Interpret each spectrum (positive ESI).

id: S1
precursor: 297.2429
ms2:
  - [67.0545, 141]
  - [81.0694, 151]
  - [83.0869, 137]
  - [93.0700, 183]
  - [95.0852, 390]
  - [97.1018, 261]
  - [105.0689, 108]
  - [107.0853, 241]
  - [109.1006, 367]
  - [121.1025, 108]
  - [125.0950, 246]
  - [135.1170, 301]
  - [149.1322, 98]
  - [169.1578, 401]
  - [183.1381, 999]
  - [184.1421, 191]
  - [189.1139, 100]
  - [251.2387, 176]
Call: Ion formula C18H33O3+; adduct and structure open. Estimated probability 1.00. tR 455 s.
Fragment ions: 67.0545: C5H7+; 81.0694: C6H9+; 93.0700: C7H9+; 95.0852: C7H11+; 97.1018: C7H13+; 105.0689: C8H9+ (C10H24O3 lost); 107.0853: C8H11+ (C10H22O3 lost); 109.1006: C8H13+ (C10H20O3 lost); 135.1170: C10H15+ (C8H18O3 lost); 149.1322: C11H17+ (C7H16O3 lost); 169.1578: C11H21O+ (C7H12O2 lost); 183.1381: C11H19O2+ (C7H14O lost)

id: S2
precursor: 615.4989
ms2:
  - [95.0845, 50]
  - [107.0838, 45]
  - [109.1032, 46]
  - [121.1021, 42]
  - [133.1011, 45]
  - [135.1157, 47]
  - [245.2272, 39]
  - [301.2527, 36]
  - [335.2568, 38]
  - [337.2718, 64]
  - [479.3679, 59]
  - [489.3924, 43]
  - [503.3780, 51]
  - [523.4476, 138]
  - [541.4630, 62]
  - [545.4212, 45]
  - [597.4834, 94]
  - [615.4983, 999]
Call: Tentative composition C39H67O5+. tR 627 s.

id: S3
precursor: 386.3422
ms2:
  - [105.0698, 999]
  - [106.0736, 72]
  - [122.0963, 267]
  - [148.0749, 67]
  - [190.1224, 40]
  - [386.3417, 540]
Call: A weak lead: FA 18:1 amide of phenethylamine, C26H43NO, [M+H]+. Estimated probability 0.52. tR 571 s.
Fragment ions: 105.0698: C8H9+; 122.0963: C8H12N+; 148.0749: C9H10NO+; 190.1224: C12H16NO+ (C14H28 lost)

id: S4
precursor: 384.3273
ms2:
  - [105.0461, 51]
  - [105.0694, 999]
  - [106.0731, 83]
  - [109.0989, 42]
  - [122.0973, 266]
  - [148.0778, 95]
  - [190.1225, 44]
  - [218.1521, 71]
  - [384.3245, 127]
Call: Small ions: 105.0694 C8H9+. Ranked ion formulas (unconfirmed): C26H42NO+ (score 0.29, explains 26%). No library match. tR 548 s.

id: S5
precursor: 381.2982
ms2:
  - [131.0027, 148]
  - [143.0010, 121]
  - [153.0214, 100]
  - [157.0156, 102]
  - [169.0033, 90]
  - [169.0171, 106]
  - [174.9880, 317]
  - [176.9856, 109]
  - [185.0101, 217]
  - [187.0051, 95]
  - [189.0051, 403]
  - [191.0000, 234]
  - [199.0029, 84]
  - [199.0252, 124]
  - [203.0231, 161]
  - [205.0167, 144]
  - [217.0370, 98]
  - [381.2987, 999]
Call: Tentative composition C21H42NaO4+. A better scan would help confirm this. Much of the strong signal is not assigned to this ion. tR 542 s.

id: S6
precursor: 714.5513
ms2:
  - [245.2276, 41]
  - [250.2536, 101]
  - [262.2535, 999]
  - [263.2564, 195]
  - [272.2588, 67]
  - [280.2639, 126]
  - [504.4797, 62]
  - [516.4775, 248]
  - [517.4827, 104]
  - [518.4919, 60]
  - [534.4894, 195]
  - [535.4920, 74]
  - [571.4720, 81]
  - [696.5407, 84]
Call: A weak lead: HexCer 34:2;O3, C40H75NO9, [M+H]+. Estimated probability 0.53. tR 599 s.
Fragment ions: 250.2536: C17H32N+; 262.2535: C18H32N+; 272.2588: C16H34NO2+; 280.2639: C18H34NO+; 516.4775: C34H62NO2+ (C6H14O7 lost); 518.4919: C34H64NO2+ (C6H12O7 lost); 534.4894: C34H64NO3+ (C6H12O6 lost); 571.4720: C37H63O4+ (C3H13NO5 lost); 696.5407: C40H74NO8+ (H2O lost)

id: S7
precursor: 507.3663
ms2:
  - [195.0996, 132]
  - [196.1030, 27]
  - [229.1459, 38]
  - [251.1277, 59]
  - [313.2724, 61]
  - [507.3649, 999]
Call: Tentative composition C28H52NaO6+. tR 577 s.
Fragment ions: 195.0996: C9H16NaO3+; 251.1277: C14H19O4+; 507.3649: precursor

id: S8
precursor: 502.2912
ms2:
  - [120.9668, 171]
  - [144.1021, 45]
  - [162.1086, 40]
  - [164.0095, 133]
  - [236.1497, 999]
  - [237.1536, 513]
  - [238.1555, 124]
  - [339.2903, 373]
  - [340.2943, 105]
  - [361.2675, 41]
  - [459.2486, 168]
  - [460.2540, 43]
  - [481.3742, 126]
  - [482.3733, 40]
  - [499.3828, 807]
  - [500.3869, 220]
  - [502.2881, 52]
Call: Ion formula C23H46NNaO7P+; adduct and structure open. This ion alone may not settle the call. tR 423 s.

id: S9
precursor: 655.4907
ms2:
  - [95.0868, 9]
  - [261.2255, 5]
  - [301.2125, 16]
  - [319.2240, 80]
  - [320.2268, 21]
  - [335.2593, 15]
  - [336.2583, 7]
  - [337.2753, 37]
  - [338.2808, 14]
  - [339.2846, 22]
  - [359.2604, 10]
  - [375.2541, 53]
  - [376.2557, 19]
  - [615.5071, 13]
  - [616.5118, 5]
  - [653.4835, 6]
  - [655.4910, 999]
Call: Likely formula C39H68O6 ([M+Na]+, ion C39H68NaO6+). tR 626 s.

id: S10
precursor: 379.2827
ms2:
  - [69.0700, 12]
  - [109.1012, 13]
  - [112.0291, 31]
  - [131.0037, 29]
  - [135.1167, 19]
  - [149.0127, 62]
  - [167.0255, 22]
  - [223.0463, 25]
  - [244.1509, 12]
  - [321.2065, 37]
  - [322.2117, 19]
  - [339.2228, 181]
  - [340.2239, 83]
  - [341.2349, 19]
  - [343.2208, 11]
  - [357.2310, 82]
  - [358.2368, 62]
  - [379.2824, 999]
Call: Ion formula C21H40NaO4+; adduct and structure open. This ion alone may not settle the call. tR 517 s.

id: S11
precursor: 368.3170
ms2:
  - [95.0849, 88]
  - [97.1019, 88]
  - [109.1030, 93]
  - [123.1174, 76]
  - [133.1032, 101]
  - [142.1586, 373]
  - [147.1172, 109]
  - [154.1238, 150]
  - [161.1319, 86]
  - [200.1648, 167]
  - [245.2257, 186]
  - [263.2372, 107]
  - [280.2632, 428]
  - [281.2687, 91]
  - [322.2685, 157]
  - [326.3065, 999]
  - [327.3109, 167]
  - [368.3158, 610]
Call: Tentative composition C22H42NO3+. tR 555 s.

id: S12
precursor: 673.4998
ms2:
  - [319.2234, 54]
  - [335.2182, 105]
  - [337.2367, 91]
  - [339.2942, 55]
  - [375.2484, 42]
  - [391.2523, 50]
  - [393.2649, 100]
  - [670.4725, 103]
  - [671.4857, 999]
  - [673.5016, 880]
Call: Tentative composition C39H70NaO7+. tR 606 s.

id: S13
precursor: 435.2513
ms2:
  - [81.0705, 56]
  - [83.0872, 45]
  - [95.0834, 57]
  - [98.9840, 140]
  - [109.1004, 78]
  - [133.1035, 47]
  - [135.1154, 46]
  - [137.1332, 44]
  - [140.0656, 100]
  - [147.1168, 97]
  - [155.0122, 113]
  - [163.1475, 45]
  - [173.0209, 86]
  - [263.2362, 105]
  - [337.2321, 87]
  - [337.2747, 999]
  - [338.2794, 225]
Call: A weak lead: LPA 18:2, C21H39O7P, [M+H]+. Estimated probability 0.64. tR 424 s.
Fragment ions: 81.0705: C6H9+; 98.9840: H4O4P+; 109.1004: C8H13+; 137.1332: C10H17+; 147.1168: C11H15+; 163.1475: C12H19+; 173.0209: C3H10O6P+; 263.2362: C18H31O+ (C3H9O6P lost); 337.2747: C21H37O3+ (H3PO4 lost)

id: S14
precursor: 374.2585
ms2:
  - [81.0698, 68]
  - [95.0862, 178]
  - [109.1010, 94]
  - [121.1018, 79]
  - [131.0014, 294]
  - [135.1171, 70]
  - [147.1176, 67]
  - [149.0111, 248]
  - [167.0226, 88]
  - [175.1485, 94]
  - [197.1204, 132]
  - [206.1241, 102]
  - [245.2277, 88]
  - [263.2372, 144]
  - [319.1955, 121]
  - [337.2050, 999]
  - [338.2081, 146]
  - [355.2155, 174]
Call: Small ions: 135.1171 C10H15+, 109.1010 C8H13+, 81.0698 C6H9+. No formula scored well. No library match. tR 488 s.

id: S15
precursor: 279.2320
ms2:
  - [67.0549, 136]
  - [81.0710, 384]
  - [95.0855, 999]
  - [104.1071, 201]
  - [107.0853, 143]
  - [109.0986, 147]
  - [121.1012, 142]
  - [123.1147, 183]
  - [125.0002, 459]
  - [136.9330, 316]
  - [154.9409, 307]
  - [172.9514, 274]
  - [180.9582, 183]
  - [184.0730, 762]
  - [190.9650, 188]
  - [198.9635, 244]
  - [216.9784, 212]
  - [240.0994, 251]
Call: Small ions: 121.1012 C9H13+, 107.0853 C8H11+, 95.0855 C7H11+. No formula scored well. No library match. tR 426 s.

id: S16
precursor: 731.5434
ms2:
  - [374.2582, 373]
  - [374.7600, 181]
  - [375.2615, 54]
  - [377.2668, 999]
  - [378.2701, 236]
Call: Ion formula C42H76NaO8+; adduct and structure open. A better scan would help confirm this. Estimated probability 0.92. tR 489 s.
Fragment ions: 377.2668: C21H38NaO4+

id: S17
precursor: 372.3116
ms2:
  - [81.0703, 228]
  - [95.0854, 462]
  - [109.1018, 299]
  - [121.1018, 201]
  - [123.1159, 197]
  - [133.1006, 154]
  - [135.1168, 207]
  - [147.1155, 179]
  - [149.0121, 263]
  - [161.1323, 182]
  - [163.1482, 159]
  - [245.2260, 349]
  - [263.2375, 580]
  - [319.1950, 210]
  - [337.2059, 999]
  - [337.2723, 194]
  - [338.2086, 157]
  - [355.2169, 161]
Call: Ion formula C21H42NO4+; adduct and structure open. Estimated probability 1.00. tR 490 s.
Fragment ions: 81.0703: C6H9+; 95.0854: C7H11+; 109.1018: C8H13+; 121.1018: C9H13+; 123.1159: C9H15+; 133.1006: C10H13+; 135.1168: C10H15+; 161.1323: C12H17+; 163.1482: C12H19+; 245.2260: C18H29+ (C3H13NO4 lost); 263.2375: C18H31O+ (C3H11NO3 lost)

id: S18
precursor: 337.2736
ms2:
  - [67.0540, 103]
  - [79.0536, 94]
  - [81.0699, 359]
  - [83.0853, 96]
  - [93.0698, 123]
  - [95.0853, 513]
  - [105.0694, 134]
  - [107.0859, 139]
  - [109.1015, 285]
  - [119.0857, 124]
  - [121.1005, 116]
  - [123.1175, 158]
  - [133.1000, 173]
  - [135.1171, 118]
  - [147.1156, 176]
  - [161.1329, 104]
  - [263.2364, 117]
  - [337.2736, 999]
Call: Likely formula C21H38O4 ([M+H-H2O]+, ion C21H37O3+). Estimated probability 0.87. tR 482 s.
Fragment ions: 67.0540: C5H7+; 79.0536: C6H7+; 81.0699: C6H9+; 83.0853: C6H11+; 93.0698: C7H9+; 95.0853: C7H11+; 105.0694: C8H9+; 107.0859: C8H11+; 109.1015: C8H13+; 119.0857: C9H11+; 121.1005: C9H13+; 123.1175: C9H15+; 135.1171: C10H15+; 161.1329: C12H17+ (C9H20O3 lost); 263.2364: C18H31O+ (C3H6O2 lost); 337.2736: precursor

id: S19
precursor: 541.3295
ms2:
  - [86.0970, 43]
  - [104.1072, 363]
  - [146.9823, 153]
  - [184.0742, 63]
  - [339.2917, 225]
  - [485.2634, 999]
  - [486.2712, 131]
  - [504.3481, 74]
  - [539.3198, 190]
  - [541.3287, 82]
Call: Tentative composition C29H50O7P+. This ion alone may not settle the call. tR 433 s.

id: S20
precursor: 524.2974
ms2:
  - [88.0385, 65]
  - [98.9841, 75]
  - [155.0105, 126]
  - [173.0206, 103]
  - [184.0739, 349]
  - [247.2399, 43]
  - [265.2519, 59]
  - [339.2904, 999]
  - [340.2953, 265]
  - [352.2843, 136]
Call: A weak lead: LPS 18:1, C24H46NO9P, [M+H]+. Estimated probability 0.66. tR 423 s.
Fragment ions: 88.0385: C3H6NO2+; 98.9841: H4O4P+; 155.0105: C3H8O5P+; 173.0206: C3H10O6P+; 184.0739: C5H15NO4P+; 265.2519: C18H33O+; 339.2904: C21H39O3+ (C3H8NO6P lost); 352.2843: C21H38NO3+ (C3H9O6P lost)

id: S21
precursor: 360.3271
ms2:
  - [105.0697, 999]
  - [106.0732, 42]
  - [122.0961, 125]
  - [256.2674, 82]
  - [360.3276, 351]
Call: Likely C16 0 N-Acyl 2-phenylethylamine, CCCCCCCCCCCCCCCC(=O)NCCc1ccccc1 or a close isomer (C24H41NO, [M+H]+). Estimated probability 0.80. tR 565 s.
Possible structures for C24H41NO [M+H]+ (probability): C16 0 N-Acyl 2-phenylethylamine, CCCCCCCCCCCCCCCC(=O)NCCc1ccccc1 80%; something else 20%
Fragment ions: 105.0697: C8H9+; 122.0961: C8H12N+; 360.3276: precursor

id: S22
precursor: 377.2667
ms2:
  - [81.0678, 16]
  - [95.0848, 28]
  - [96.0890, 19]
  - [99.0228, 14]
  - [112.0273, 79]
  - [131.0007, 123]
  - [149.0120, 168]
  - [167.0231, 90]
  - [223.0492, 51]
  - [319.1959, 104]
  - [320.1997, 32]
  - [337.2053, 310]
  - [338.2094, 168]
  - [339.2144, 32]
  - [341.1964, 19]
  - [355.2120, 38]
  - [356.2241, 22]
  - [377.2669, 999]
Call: Ion formula C21H38NaO4+; adduct and structure open. This ion alone may not settle the call. tR 483 s.

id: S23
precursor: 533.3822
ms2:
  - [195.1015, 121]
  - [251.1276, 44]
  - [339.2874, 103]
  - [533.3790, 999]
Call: Likely formula C30H54O6 ([M+Na]+, ion C30H54NaO6+). Estimated probability 0.86. tR 581 s.
Fragment ions: 195.1015: C11H15O3+; 251.1276: C14H19O4+; 339.2874: C19H40NaO3+ (C11H14O3 lost); 533.3790: precursor

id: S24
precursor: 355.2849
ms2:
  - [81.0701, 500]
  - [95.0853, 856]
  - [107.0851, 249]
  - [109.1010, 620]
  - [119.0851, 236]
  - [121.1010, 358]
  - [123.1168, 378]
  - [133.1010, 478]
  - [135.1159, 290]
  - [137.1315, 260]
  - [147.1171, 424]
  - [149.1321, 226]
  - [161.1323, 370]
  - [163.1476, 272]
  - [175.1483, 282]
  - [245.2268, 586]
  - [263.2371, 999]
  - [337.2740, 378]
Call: Likely formula C21H38O4 ([M+H]+, ion C21H39O4+). Estimated probability 0.96. tR 483 s.
Fragment ions: 81.0701: C6H9+; 95.0853: C7H11+; 107.0851: C8H11+; 109.1010: C8H13+; 119.0851: C9H11+; 121.1010: C9H13+; 123.1168: C9H15+; 133.1010: C10H13+; 135.1159: C10H15+; 147.1171: C11H15+; 149.1321: C11H17+; 161.1323: C12H17+ (C9H22O4 lost); 163.1476: C12H19+ (C9H20O4 lost); 175.1483: C13H19+ (C8H20O4 lost); 245.2268: C18H29+ (C3H10O4 lost); 263.2371: C18H31O+ (C3H8O3 lost); 337.2740: C21H37O3+ (H2O lost)

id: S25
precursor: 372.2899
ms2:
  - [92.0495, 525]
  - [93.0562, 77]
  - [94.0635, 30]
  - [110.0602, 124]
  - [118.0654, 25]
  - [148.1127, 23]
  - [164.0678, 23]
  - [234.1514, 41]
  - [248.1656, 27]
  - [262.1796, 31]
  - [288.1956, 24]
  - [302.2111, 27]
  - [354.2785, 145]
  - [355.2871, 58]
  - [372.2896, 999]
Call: A weak lead: FA 18:2 ester of 3-pyridinemethanol, C24H37NO2, [M+H]+. Estimated probability 0.55. tR 540 s.
Fragment ions: 92.0495: C6H6N+; 110.0602: C6H8NO+; 118.0654: C8H8N+; 148.1127: C10H14N+; 262.1796: C16H24NO2+ (C8H14 lost); 288.1956: C18H26NO2+ (C6H12 lost); 302.2111: C19H28NO2+ (C5H10 lost); 354.2785: C24H36NO+ (H2O lost); 355.2871: C24H37NO+•; 372.2896: precursor

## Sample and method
Source given for the study: food metagenome
MS platform: maXis
This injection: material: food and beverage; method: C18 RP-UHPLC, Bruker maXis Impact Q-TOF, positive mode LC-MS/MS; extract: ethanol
Dataset: Global Foodomics dataset 3500
Repository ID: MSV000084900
